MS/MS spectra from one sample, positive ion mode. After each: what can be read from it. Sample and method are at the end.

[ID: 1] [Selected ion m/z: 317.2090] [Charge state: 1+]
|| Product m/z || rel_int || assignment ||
|| 317.2124 || 164 || C20H29O3+ precursor ||
|| 285.2202 || 186 ||  ||
|| 161.1325 || 149 || C12H17+ ||
|| 147.1171 || 158 || C11H15+ ||
|| 146.0265 || 169 ||  ||
|| 135.1166 || 176 || C10H15+ ||
|| 133.1012 || 281 || C10H13+ ||
|| 131.0856 || 258 || C10H11+ ||
|| 121.1012 || 485 || C9H13+ ||
|| 119.0858 || 648 || C9H11+ ||
|| 117.0700 || 214 || C9H9+ ||
|| 109.1014 || 249 || C8H13+ ||
|| 107.0855 || 264 || C8H11+ ||
|| 105.0699 || 848 || C8H9+ ||
|| 95.0857 || 563 || C7H11+ ||
|| 93.0702 || 729 || C7H9+ ||
|| 91.0546 || 874 || C7H7+ ||
|| 81.0705 || 940 || C6H9+ ||
|| 79.0548 || 692 || C6H7+ ||
|| 67.0549 || 1000 || C5H7+ ||
|| 57.0707 || 196 || C4H9+ ||
|| 55.0551 || 157 || C4H7+ ||
Tentative composition C20H29O3+. (p = 0.60). tR 8.7 min.

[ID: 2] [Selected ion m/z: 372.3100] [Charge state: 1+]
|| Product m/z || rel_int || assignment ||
|| 356.2114 || 247 ||  ||
|| 354.3235 || 1000 ||  ||
|| 283.2628 || 481 || C18H35O2+ ||
|| 159.1167 || 195 || C12H15+ ||
|| 146.1044 || 206 ||  ||
|| 145.1012 || 360 || C11H13+ ||
|| 131.0857 || 180 || C10H11+ ||
|| 121.1015 || 181 || C9H13+ ||
|| 119.0855 || 211 || C9H11+ ||
|| 109.1015 || 227 || C8H13+ ||
|| 107.0856 || 232 || C8H11+ ||
|| 105.0703 || 248 || C8H9+ ||
|| 96.0890 || 160 ||  ||
|| 95.0860 || 433 || C7H11+ ||
|| 93.0704 || 229 || C7H9+ ||
|| 83.0860 || 182 || C6H11+ ||
|| 81.0704 || 459 || C6H9+ ||
|| 71.0860 || 203 || C5H11+ ||
|| 69.0705 || 293 || C5H9+ ||
|| 67.0547 || 207 || C5H7+ ||
|| 57.0707 || 287 || C4H9+ ||
|| 55.0549 || 184 || C4H7+ ||
Tentative composition C21H42NO4+. A better scan would help confirm this. (p = 0.76). tR 9.3 min.

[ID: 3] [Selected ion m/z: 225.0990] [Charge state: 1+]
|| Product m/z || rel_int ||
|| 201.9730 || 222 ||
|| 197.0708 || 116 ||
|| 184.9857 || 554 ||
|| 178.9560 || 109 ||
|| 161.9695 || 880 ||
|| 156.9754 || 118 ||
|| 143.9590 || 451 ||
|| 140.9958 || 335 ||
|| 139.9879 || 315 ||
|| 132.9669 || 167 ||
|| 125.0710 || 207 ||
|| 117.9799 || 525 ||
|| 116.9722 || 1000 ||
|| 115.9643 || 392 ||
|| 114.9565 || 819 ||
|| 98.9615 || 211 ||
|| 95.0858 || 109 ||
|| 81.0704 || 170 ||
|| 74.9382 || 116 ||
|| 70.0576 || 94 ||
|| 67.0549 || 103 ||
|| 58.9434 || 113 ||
Likely inorganic or metal-containing ion. A better scan would help confirm this. (p = 0.78). tR 9.3 min.

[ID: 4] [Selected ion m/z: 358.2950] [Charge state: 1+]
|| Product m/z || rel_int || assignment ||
|| 298.2823 || 663 ||  ||
|| 266.2559 || 1000 ||  ||
|| 248.2453 || 814 ||  ||
|| 136.1202 || 229 ||  ||
|| 135.1168 || 291 || C10H15+ ||
|| 122.1046 || 213 ||  ||
|| 121.1014 || 322 || C9H13+ ||
|| 107.0858 || 272 || C8H11+ ||
|| 97.1016 || 365 || C7H13+ ||
|| 96.0892 || 212 ||  ||
|| 95.0860 || 399 || C7H11+ ||
|| 93.0703 || 287 || C7H9+ ||
|| 84.0893 || 221 ||  ||
|| 83.0860 || 482 || C6H11+ ||
|| 81.0704 || 454 || C6H9+ ||
|| 79.0548 || 193 || C6H7+ ||
|| 71.0861 || 223 || C5H11+ ||
|| 70.0739 || 238 ||  ||
|| 69.0705 || 758 || C5H9+ ||
|| 67.0549 || 278 || C5H7+ ||
|| 57.0706 || 406 || C4H9+ ||
|| 55.0550 || 482 || C4H7+ ||
Composition C20H40NO4+; not identified further. A better scan would help confirm this. (p = 0.92). tR 9.1 min.

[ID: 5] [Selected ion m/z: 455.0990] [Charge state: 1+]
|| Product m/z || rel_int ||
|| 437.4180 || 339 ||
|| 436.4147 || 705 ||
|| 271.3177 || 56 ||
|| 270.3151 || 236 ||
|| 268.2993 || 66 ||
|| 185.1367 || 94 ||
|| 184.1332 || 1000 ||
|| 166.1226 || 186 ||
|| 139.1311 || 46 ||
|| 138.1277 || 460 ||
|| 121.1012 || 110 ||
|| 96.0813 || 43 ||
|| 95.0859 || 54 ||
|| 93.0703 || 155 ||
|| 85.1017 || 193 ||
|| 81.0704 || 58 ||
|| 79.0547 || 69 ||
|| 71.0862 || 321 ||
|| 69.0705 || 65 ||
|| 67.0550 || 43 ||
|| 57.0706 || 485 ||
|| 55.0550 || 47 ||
Low-mass fragments fit 95.0859 C7H11+, 93.0703 C7H9+, 85.1017 C6H13+, 81.0704 C6H9+, 79.0547 C6H7+, 71.0862 C5H11+, 69.0705 C5H9+, 57.0706 C4H9+. No formula scored well. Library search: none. tR 9.4 min.

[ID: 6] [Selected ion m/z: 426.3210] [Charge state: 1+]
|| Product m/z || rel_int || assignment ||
|| 408.3852 || 1000 ||  ||
|| 184.1333 || 513 || C10H18NO2+ ||
|| 95.0864 || 250 || C7H11+ ||
|| 69.0706 || 299 || C5H9+ ||
|| 57.0706 || 534 || C4H9+ ||
Tentative composition C24H44NO5+. (p = 0.52). tR 9.7 min.
Candidates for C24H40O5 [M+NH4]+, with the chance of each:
  CC(=O)OCCCCCCCCCCCCCCCCCC1=C(C)C(=O)OC1=O 0.12
  something else 0.88

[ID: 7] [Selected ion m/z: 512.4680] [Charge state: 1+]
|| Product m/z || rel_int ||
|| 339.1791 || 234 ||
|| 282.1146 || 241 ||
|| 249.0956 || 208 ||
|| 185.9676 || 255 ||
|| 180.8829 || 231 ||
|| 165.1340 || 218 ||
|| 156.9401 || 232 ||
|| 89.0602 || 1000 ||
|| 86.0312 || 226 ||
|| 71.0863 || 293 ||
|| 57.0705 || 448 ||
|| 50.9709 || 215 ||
Tentative composition C31H62NO4+. tR 9.6 min.

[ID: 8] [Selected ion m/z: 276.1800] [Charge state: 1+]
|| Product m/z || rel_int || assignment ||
|| 164.1517 || 225 ||  ||
|| 149.1321 || 321 || C11H17+ ||
|| 136.1202 || 538 ||  ||
|| 135.1172 || 289 || C10H15+ ||
|| 123.1171 || 231 || C9H15+ ||
|| 122.1046 || 675 ||  ||
|| 121.1013 || 1000 || C9H13+ ||
|| 109.1012 || 210 || C8H13+ ||
|| 108.0891 || 202 ||  ||
|| 107.0858 || 694 || C8H11+ ||
|| 96.0891 || 324 ||  ||
|| 95.0860 || 902 || C7H11+ ||
|| 94.0736 || 259 ||  ||
|| 93.0704 || 826 || C7H9+ ||
|| 82.0738 || 232 ||  ||
|| 81.0704 || 958 || C6H9+ ||
|| 80.0582 || 218 ||  ||
|| 79.0548 || 529 || C6H7+ ||
|| 69.0705 || 267 || C5H9+ ||
|| 67.0551 || 969 || C5H7+ ||
|| 57.0707 || 214 || C4H9+ ||
|| 55.0550 || 262 || C4H7+ ||
Tentative composition C13H26NO5+. (p = 0.53). tR 8.7 min.

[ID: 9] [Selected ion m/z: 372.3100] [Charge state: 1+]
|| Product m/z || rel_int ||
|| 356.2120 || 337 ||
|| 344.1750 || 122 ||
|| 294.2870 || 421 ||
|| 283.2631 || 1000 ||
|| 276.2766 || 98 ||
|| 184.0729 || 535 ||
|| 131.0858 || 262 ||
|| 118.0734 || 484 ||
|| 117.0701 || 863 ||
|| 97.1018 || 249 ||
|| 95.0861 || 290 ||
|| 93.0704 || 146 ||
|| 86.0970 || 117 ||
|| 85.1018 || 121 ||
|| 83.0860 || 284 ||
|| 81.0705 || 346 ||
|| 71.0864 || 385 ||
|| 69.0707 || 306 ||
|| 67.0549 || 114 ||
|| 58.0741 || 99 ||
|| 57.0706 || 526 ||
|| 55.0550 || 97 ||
Low-mass fragments fit 131.0858 C10H11+, 117.0701 C9H9+, 97.1018 C7H13+, 95.0861 C7H11+, 93.0704 C7H9+, 86.0970 C5H12N+, 85.1018 C6H13+, 83.0860 C6H11+, 81.0705 C6H9+, 71.0864 C5H11+, 69.0707 C5H9+, 67.0549 C5H7+, 57.0706 C4H9+, 55.0550 C4H7+. No formula scored well. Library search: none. tR 8.7 min.

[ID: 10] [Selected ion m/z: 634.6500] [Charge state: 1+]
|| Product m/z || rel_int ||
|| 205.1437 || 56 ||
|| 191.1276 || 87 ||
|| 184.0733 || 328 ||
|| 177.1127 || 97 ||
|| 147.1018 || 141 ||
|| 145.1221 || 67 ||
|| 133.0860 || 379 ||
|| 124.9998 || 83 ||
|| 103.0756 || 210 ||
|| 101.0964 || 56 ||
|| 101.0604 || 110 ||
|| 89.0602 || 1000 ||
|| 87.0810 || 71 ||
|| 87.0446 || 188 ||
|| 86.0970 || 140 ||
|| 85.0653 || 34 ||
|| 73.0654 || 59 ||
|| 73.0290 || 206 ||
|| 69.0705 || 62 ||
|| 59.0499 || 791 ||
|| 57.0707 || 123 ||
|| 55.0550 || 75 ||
Low-mass fragments fit 89.0602 C4H9O2+, 87.0446 C4H7O2+, 86.0970 C5H12N+, 73.0290 C3H5O2+, 69.0705 C5H9+, 59.0499 C3H7O+, 57.0707 C4H9+, 55.0550 C4H7+. No formula scored well. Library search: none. tR 9.4 min.

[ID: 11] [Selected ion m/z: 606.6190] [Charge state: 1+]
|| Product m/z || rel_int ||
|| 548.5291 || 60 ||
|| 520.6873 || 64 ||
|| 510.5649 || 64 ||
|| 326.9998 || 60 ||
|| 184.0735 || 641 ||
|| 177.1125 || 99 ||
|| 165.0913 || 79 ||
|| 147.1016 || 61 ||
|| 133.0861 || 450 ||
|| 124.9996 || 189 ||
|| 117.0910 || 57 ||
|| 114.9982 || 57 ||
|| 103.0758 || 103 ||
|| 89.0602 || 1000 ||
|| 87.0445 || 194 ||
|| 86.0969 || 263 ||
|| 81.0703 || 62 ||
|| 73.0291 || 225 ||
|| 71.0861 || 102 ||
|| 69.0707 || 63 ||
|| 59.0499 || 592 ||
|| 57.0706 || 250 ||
Low-mass fragments fit 89.0602 C4H9O2+, 87.0445 C4H7O2+, 86.0969 C5H12N+, 81.0703 C6H9+, 73.0291 C3H5O2+, 71.0861 C5H11+, 69.0707 C5H9+, 59.0499 C3H7O+, 57.0706 C4H9+. No formula scored well. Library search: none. tR 9.2 min.

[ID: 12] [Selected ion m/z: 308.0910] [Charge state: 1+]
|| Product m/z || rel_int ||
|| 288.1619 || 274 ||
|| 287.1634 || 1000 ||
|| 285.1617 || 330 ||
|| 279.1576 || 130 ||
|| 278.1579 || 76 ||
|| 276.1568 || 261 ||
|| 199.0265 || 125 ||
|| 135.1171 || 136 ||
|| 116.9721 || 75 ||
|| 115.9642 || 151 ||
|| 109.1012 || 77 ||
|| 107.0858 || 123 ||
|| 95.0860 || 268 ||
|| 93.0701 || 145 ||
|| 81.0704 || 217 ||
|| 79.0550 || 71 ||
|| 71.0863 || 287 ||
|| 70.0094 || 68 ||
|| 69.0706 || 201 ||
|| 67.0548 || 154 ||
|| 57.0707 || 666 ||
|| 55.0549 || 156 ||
Low-mass fragments fit 107.0858 C8H11+, 95.0860 C7H11+, 93.0701 C7H9+, 81.0704 C6H9+, 79.0550 C6H7+, 71.0863 C5H11+, 69.0706 C5H9+, 67.0548 C5H7+, 57.0707 C4H9+, 55.0549 C4H7+. No formula scored well. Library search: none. tR 8.8 min.

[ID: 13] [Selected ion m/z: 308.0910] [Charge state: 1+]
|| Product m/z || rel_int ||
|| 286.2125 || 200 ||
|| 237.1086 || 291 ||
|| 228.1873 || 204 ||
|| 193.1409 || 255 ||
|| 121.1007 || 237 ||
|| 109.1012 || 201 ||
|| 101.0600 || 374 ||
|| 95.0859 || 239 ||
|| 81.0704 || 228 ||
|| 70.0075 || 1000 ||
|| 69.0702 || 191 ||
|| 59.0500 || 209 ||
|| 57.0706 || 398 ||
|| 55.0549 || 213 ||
Tentative composition C18H14NO4+. A better scan would help confirm this. tR 9.6 min.

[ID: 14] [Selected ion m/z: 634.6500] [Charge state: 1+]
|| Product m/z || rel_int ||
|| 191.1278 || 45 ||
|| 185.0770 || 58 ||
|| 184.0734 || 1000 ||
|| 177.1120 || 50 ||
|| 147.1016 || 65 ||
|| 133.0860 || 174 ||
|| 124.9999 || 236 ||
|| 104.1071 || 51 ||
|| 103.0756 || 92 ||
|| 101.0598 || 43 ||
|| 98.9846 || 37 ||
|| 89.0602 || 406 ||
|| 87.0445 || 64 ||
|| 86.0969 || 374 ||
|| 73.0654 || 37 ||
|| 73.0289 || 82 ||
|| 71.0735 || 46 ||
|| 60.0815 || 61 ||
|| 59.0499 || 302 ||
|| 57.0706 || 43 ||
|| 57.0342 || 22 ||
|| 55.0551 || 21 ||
Low-mass fragments fit 104.1071 C5H14NO+, 89.0602 C4H9O2+, 87.0445 C4H7O2+, 86.0969 C5H12N+, 73.0289 C3H5O2+, 60.0815 C3H10N+, 59.0499 C3H7O+. No formula scored well. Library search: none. tR 8.7 min.

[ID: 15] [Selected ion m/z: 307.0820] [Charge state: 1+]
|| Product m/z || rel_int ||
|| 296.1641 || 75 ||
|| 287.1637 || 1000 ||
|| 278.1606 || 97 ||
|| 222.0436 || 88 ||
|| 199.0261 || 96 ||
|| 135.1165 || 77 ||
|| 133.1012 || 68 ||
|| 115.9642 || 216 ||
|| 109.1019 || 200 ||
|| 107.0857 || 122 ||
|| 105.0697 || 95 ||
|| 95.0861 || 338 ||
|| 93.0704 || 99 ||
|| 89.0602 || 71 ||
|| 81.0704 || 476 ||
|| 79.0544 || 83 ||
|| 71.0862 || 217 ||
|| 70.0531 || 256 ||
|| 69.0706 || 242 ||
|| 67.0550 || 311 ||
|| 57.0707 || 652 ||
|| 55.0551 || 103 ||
Low-mass fragments fit 109.1019 C8H13+, 107.0857 C8H11+, 95.0861 C7H11+, 93.0704 C7H9+, 89.0602 C4H9O2+, 81.0704 C6H9+, 79.0544 C6H7+, 71.0862 C5H11+, 69.0706 C5H9+, 67.0550 C5H7+, 57.0707 C4H9+, 55.0551 C4H7+. No formula scored well. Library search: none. tR 8.8 min.

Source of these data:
Organism: Papio
MS platform: Q Exactive
Preparation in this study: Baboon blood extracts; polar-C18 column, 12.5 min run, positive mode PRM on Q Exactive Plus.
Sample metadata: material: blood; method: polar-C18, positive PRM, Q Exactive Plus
Title: Massive UTEP BB Pos PRM 04192019
Accession: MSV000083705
